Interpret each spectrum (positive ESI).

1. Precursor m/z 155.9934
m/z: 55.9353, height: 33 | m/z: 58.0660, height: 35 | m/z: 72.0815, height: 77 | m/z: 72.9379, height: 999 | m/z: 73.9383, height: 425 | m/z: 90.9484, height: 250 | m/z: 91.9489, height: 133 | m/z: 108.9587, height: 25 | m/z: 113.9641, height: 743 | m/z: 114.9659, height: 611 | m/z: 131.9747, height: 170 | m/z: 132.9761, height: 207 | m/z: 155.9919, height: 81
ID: Likely inorganic or metal-containing ion. (p = 0.80). RT = 370 s

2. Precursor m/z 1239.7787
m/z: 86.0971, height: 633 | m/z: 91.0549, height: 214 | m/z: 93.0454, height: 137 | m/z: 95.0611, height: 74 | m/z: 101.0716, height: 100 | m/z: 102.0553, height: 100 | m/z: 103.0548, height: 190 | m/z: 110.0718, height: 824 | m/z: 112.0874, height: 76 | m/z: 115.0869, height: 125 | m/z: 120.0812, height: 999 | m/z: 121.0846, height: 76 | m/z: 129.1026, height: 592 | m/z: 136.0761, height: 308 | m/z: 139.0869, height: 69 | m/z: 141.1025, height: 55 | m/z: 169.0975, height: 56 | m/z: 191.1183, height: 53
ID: By mass alone: 136.0761 C8H10NO+, 129.1026 C6H13N2O+, 120.0812 C8H10N+, 115.0869 C5H11N2O+, 112.0874 C5H10N3+, 110.0718 C5H8N3+, 103.0548 C8H7+, 102.0553 C4H8NO2+, 101.0716 C4H9N2O+, 95.0611 C5H7N2+, 93.0454 C5H5N2+, 91.0549 C7H7+, 86.0971 C5H12N+. No formula scored well. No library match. RT = 358 s

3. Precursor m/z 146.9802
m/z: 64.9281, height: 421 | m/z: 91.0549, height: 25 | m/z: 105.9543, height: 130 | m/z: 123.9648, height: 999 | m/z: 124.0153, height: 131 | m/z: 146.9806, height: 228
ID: Likely inorganic or metal-containing ion. (p = 0.80). RT = 362 s

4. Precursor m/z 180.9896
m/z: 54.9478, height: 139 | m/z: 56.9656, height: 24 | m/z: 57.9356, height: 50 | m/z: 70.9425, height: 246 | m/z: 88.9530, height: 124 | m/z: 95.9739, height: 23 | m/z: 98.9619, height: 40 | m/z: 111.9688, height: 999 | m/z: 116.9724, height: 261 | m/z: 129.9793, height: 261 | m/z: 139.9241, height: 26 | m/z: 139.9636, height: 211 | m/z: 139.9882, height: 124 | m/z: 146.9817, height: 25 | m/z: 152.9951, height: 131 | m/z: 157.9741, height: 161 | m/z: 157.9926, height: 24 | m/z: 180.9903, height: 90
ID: Likely inorganic or metal-containing ion. (p = 0.80). RT = 359 s

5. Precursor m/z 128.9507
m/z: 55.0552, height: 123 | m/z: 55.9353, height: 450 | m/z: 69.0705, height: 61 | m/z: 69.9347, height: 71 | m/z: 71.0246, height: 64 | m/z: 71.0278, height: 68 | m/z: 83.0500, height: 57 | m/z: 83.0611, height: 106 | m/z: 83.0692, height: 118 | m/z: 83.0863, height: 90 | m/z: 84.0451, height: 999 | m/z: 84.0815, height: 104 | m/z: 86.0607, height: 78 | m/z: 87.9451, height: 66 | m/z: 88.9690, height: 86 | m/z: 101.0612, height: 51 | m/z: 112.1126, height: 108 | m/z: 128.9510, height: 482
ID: No formula scored well. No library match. RT = 363 s

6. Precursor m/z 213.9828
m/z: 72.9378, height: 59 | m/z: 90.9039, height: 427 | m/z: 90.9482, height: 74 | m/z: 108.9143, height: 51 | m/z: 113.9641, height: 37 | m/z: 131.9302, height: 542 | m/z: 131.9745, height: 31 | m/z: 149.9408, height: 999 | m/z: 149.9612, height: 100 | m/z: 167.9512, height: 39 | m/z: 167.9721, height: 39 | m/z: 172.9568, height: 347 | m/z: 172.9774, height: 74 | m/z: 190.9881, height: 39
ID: Likely inorganic or metal-containing ion. (p = 0.80). RT = 368 s

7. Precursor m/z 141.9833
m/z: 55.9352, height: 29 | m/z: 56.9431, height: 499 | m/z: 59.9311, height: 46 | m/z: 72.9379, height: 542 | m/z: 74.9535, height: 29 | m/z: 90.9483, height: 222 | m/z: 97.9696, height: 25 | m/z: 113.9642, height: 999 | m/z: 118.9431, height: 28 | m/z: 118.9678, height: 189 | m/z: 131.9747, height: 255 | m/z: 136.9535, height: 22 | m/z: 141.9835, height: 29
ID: Likely inorganic or metal-containing ion. (p = 0.80). RT = 367 s

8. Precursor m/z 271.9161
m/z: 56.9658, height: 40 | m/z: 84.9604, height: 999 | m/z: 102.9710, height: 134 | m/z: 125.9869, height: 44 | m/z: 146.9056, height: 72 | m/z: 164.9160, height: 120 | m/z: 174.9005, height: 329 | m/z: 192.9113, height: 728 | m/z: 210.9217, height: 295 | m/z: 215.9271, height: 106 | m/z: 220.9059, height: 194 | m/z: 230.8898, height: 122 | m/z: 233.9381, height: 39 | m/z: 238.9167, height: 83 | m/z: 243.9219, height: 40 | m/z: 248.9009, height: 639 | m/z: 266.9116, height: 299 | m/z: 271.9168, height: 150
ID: Likely inorganic or metal-containing ion. (p = 0.80). RT = 365 s

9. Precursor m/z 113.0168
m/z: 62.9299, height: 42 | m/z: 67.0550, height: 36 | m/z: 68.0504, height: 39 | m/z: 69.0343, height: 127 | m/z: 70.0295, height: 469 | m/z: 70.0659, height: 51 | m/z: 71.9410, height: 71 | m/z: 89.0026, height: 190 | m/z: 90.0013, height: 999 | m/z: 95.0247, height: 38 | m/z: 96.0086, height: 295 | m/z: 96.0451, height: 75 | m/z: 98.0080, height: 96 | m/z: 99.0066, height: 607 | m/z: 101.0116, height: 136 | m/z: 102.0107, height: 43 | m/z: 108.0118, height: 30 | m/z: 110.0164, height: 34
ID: No formula scored well. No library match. RT = 359 s

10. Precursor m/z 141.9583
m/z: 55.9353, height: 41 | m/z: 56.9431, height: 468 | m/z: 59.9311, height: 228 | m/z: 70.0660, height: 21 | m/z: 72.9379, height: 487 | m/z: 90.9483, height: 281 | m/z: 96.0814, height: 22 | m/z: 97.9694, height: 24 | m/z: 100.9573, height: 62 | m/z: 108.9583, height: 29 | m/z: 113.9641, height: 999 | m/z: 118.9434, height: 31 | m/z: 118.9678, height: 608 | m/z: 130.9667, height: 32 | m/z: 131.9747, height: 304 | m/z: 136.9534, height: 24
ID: Likely inorganic or metal-containing ion. (p = 0.80). RT = 358 s

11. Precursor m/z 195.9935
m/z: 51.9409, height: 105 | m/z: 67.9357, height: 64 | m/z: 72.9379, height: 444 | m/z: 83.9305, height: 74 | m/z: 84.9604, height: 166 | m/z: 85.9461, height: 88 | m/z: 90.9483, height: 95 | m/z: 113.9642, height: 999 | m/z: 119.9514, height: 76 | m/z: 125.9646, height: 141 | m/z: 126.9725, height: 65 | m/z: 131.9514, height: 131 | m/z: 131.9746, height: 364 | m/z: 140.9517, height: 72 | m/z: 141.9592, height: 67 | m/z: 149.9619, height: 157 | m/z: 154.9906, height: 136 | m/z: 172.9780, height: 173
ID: Likely inorganic or metal-containing ion. (p = 0.80). RT = 368 s

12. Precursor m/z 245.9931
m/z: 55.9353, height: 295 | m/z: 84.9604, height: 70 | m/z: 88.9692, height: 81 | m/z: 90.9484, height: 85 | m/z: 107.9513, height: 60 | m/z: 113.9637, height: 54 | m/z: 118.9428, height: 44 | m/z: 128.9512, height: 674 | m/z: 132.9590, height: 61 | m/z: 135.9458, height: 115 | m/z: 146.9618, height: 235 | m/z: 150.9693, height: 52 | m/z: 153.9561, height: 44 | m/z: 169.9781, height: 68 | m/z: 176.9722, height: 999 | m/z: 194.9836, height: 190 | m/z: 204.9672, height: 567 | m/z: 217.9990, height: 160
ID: Likely inorganic or metal-containing ion. (p = 0.80). RT = 365 s

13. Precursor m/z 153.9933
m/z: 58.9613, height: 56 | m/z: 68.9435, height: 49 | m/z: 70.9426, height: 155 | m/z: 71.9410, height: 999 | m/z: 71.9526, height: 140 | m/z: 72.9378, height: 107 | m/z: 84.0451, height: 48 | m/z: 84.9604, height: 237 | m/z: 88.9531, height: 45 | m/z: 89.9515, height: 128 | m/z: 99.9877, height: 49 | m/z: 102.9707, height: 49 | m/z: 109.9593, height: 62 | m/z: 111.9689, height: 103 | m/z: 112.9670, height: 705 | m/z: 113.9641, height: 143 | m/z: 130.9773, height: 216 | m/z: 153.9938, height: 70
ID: Likely inorganic or metal-containing ion. (p = 0.80). RT = 370 s

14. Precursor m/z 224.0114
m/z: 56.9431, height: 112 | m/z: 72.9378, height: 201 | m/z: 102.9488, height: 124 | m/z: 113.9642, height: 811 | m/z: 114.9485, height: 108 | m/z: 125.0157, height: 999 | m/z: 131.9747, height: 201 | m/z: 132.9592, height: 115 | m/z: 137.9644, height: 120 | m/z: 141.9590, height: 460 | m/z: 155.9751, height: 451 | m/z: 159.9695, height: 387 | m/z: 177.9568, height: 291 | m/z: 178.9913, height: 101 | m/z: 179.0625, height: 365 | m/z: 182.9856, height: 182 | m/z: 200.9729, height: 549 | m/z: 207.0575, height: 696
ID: Likely inorganic or metal-containing ion. (p = 0.80). RT = 359 s

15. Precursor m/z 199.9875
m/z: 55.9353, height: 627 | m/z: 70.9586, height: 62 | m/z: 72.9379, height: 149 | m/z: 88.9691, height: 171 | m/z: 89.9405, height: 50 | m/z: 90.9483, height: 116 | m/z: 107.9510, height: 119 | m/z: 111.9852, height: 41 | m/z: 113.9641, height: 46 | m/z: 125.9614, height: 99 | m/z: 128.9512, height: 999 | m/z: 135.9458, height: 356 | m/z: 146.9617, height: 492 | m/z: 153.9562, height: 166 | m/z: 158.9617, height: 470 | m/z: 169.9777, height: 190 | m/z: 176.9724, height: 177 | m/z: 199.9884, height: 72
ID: Likely inorganic or metal-containing ion. (p = 0.80). RT = 358 s

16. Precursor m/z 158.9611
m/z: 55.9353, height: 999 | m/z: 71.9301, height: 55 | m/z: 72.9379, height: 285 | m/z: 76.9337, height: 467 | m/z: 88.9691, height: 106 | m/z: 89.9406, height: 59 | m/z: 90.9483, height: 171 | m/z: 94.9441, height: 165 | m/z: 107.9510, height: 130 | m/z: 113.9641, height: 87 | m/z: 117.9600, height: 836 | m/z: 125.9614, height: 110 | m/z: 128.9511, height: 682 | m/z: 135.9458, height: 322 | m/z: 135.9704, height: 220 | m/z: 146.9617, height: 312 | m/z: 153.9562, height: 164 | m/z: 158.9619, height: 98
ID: Likely inorganic or metal-containing ion. (p = 0.80). RT = 358 s

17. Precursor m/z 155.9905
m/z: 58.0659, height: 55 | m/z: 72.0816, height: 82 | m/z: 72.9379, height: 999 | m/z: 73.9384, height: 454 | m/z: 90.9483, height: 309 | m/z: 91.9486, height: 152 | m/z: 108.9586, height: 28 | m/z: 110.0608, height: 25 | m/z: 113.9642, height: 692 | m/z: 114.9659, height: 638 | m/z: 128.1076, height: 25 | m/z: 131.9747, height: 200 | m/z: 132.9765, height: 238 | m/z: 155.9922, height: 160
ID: Likely inorganic or metal-containing ion. (p = 0.80). RT = 360 s

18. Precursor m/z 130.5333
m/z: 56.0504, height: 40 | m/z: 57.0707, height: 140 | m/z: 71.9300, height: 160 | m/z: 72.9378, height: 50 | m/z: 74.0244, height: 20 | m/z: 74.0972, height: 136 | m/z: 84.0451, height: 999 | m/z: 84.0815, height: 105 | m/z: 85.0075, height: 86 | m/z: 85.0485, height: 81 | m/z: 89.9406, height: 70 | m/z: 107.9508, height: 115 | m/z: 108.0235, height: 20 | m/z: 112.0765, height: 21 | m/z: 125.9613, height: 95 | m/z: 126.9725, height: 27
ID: Likely inorganic or metal-containing ion. This scan alone may not settle the call. (p = 0.78). RT = 360 s

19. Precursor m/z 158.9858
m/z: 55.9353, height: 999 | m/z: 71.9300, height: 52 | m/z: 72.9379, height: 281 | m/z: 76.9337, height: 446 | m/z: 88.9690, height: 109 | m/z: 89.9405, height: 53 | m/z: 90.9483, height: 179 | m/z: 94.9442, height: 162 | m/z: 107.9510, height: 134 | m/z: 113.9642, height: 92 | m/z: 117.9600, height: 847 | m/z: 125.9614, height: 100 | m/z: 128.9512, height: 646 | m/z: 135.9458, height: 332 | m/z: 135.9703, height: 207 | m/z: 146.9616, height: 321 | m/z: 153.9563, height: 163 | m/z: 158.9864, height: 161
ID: Likely inorganic or metal-containing ion. (p = 0.80). RT = 357 s

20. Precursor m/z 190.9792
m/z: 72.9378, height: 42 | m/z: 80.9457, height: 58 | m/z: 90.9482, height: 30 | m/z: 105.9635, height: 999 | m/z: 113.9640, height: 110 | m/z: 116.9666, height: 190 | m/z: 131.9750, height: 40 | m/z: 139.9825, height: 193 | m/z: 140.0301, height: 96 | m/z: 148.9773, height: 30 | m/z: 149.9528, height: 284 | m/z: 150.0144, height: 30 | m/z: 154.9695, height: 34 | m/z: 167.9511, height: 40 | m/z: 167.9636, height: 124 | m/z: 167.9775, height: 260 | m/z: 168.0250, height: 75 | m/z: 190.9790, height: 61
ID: Likely inorganic or metal-containing ion. (p = 0.80). RT = 371 s

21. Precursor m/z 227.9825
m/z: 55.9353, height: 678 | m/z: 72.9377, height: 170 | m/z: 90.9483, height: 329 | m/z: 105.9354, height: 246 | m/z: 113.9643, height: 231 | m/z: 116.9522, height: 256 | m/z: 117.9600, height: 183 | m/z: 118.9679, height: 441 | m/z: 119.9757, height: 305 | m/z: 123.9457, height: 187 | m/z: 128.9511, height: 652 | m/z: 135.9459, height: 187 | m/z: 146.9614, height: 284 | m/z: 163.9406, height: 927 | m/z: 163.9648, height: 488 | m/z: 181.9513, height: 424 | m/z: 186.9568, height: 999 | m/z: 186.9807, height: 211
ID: Likely inorganic or metal-containing ion. (p = 0.80). RT = 358 s

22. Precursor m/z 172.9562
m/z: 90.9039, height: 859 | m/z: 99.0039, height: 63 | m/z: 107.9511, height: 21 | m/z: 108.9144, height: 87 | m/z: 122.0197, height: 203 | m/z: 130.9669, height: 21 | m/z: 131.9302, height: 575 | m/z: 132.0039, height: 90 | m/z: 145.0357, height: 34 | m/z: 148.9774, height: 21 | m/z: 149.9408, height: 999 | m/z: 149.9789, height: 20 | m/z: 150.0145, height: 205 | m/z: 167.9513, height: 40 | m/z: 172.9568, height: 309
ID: Likely inorganic or metal-containing ion. (p = 0.80). RT = 359 s

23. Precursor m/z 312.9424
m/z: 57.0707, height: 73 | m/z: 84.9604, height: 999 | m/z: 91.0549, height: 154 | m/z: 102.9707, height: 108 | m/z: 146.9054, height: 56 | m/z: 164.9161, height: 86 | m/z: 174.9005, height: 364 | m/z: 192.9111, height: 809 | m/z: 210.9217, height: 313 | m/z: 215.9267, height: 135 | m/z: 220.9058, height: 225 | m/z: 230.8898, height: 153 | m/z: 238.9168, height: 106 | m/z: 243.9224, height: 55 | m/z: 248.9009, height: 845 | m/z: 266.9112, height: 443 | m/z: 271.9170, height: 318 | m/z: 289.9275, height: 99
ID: Likely inorganic or metal-containing ion. (p = 0.80). RT = 362 s

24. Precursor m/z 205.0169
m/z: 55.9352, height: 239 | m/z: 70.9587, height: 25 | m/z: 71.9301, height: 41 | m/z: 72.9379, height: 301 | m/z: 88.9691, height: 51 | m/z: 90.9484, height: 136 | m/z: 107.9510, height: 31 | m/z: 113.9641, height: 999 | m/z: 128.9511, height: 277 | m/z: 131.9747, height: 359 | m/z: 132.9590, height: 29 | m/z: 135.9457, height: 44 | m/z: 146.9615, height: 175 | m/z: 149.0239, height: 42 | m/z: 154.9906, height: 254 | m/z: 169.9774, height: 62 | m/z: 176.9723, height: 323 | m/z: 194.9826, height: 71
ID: Likely inorganic or metal-containing ion. (p = 0.80). RT = 360 s

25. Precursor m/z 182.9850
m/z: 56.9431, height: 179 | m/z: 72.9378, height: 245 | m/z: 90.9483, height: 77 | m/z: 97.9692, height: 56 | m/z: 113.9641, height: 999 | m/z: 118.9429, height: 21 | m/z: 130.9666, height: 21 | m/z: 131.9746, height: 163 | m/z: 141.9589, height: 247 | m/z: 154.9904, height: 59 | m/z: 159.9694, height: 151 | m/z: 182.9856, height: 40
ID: Likely inorganic or metal-containing ion. (p = 0.80). RT = 361 s

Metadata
Source: Mus musculus
Instrument: Q Exactive Plus
Treatment: uninfected control
Method: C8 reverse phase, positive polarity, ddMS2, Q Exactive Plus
Material: lung tissue
Health: healthy
Extract: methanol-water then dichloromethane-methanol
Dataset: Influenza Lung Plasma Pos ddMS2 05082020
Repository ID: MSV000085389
